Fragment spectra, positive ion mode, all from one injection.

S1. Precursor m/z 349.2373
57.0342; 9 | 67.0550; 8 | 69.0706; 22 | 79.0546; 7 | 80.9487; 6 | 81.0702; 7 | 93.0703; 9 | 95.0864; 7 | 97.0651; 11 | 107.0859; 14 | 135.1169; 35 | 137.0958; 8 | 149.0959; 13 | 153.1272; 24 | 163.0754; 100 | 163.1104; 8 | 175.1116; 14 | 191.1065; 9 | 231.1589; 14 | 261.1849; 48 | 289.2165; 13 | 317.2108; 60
Ion C21H33O4+, likely [M+H]+ of C21H32O4; structure open. RT = 643 s.
Peak assignments: m/z 57.0342 C3H5O+; m/z 67.0550 C5H7+; m/z 69.0706 C5H9+; m/z 79.0546 C6H7+; m/z 81.0702 C6H9+; m/z 93.0703 C7H9+; m/z 95.0864 C7H11+; m/z 97.0651 C6H9O+; m/z 107.0859 C8H11+; m/z 135.1169 C10H15+; m/z 137.0958 C9H13O+; m/z 149.0959 C10H13O+; m/z 153.1272 C10H17O+; m/z 163.0754 C10H11O2+; m/z 175.1116 C12H15O+; m/z 191.1065 C12H15O2+; m/z 231.1589 C12H23O4+; m/z 261.1849 C17H25O2+ (C4H8O2 lost); m/z 289.2165 C19H29O2+ (C2H4O2 lost)

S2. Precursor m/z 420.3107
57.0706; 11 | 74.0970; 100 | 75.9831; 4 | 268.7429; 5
Ion formula probably C25H42NO4+. RT = 620 s.
Peak assignments: m/z 57.0706 C4H9+; m/z 74.0970 C4H12N+

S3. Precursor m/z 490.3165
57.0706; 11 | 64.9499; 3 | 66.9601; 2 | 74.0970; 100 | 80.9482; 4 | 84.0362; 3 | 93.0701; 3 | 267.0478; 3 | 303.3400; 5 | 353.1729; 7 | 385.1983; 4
Ion formula probably C28H44NO6+. This spectrum alone may not be enough to confirm it. RT = 613 s.
Peak assignments: m/z 57.0706 C4H9+; m/z 74.0970 C4H12N+

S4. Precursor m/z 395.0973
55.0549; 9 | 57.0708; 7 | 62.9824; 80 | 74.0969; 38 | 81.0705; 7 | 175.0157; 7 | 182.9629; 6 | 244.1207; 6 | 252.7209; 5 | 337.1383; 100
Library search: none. Formula: undetermined. Fragments with one fitting formula: 81.0705 C6H9+, 74.0969 C4H12N+. RT = 606 s

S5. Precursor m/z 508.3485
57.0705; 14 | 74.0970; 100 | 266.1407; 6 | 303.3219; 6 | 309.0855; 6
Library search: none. Ranked ion formulas (unconfirmed): C25H50NO9+ (66% of fragment height). Fragments with one fitting formula: 74.0970 C4H12N+, 57.0705 C4H9+. RT = 588 s

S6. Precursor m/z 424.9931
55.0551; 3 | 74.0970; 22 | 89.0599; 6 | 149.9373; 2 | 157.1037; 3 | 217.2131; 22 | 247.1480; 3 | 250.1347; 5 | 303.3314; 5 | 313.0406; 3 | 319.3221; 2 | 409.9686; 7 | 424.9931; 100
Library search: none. Formula: undetermined. Fragments with one fitting formula: 89.0599 C4H9O2+, 74.0970 C4H12N+. Often a marker: 89.0599 (polyethylene glycol unit); isomers are possible. RT = 645 s

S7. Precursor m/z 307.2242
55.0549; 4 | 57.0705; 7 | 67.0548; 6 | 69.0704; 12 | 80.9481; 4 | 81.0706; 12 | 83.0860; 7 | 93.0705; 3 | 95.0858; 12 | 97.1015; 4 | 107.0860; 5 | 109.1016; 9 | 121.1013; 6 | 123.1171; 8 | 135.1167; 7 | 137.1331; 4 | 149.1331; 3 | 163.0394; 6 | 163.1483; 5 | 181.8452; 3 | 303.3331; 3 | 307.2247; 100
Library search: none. Formula: undetermined. Fragments with one fitting formula: 137.1331 C10H17+, 123.1171 C9H15+, 109.1016 C8H13+, 107.0860 C8H11+, 97.1015 C7H13+, 95.0858 C7H11+, 93.0705 C7H9+, 83.0860 C6H11+, 69.0704 C5H9+, 67.0548 C5H7+. RT = 638 s

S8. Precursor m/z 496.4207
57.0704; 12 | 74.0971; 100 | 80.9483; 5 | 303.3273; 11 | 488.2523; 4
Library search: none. Formula: undetermined. Fragments with one fitting formula: 74.0971 C4H12N+, 57.0704 C4H9+. RT = 596 s

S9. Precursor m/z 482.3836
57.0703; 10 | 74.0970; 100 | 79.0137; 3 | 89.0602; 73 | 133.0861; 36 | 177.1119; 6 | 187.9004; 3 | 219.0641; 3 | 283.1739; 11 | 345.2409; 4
Ion formula probably C28H52NO5+. RT = 658 s.
Peak assignments: m/z 57.0703 C4H9+

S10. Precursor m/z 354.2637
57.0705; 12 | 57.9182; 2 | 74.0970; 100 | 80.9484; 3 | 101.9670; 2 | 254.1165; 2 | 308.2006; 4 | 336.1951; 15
Ion formula probably C20H36NO4+. RT = 595 s.
Peak assignments: m/z 57.0705 C4H9+

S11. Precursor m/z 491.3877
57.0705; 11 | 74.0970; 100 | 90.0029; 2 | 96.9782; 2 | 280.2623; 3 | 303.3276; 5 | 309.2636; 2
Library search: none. Formula: undetermined. Fragments with one fitting formula: 74.0970 C4H12N+, 57.0705 C4H9+. RT = 628 s

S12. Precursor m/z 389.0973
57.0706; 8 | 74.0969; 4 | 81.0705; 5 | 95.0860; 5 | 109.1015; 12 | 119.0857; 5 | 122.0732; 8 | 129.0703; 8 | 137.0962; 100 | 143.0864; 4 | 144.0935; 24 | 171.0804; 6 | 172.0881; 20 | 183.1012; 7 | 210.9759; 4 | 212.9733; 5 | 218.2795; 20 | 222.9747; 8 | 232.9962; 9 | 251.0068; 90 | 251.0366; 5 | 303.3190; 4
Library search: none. Formula: undetermined. Fragments with one fitting formula: 171.0804 C12H11O+, 137.0962 C9H13O+, 129.0703 C10H9+, 109.1015 C8H13+, 81.0705 C6H9+. RT = 612 s

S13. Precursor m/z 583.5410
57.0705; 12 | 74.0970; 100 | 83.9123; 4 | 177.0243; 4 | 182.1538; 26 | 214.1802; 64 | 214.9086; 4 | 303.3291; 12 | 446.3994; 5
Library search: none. Ranked ion formulas (unconfirmed): C35H71N2O4+ (47% of fragment height). Top candidate: [M+H]+ of C35H70N2O4. If C35H71N2O4+: peaks explained: 214.1802 C12H24NO2+, 182.1538 C11H20NO+, 74.0970 C4H12N+, 57.0705 C4H9+. RT = 718 s

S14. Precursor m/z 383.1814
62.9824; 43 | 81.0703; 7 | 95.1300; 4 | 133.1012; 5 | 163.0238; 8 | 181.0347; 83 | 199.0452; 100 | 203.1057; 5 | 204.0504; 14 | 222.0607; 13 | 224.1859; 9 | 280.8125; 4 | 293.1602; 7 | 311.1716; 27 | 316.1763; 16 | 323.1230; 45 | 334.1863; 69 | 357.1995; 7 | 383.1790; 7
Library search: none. Formula: undetermined. Fragments with one fitting formula: 133.1012 C10H13+, 81.0703 C6H9+. RT = 589 s

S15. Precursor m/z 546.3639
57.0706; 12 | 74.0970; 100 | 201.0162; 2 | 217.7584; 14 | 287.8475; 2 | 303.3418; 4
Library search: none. Ranked ion formulas (unconfirmed): C28H52NO9+ (46% of fragment height). Fragments with one fitting formula: 74.0970 C4H12N+. RT = 558 s

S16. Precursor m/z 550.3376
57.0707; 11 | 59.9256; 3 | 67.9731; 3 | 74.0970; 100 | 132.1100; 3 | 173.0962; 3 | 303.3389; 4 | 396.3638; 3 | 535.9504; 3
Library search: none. Ranked ion formulas (unconfirmed): C30H48NO8+ (53% of fragment height). If C30H48NO8+: main product ions: 74.0970 C4H12N+, 57.0707 C4H9+. RT = 558 s

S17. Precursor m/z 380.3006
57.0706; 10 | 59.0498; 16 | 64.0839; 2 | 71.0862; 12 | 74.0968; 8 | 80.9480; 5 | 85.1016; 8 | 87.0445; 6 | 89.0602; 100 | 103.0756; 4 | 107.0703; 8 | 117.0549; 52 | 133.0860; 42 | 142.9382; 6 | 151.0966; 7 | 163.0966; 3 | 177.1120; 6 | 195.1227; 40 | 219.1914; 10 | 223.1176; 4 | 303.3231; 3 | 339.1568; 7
Ion C19H42NO6+, likely [M+NH4]+ of C19H38O6; structure open. RT = 626 s.
Peak assignments: m/z 57.0706 C4H9+; m/z 59.0498 C3H7O+; m/z 71.0862 C5H11+; m/z 85.1016 C6H13+; m/z 87.0445 C4H7O2+; m/z 89.0602 C4H9O2+; m/z 103.0756 C5H11O2+; m/z 107.0703 C4H11O3+; m/z 117.0549 C5H9O3+; m/z 133.0860 C6H13O3+; m/z 151.0966 C6H15O4+; m/z 177.1120 C8H17O4+; m/z 195.1227 C8H19O5+

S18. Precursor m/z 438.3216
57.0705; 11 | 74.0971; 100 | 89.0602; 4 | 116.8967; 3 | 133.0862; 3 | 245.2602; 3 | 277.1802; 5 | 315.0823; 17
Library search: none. Ranked ion formulas (unconfirmed): C25H44NO5+ (59% of fragment height). If C25H44NO5+: peaks explained: 277.1802 C17H25O3+, 74.0971 C4H12N+, 57.0705 C4H9+. RT = 611 s

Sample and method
Source given for the study: environmental samples
MS platform: Q Exactive
Study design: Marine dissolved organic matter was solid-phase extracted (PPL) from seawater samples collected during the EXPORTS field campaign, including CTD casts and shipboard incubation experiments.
Method: LC-MS/MS positive mode, Q Exactive
Data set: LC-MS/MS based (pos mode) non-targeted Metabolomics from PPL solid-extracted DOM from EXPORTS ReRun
Keywords: dom, EXPORTS, Marine Metabolomics
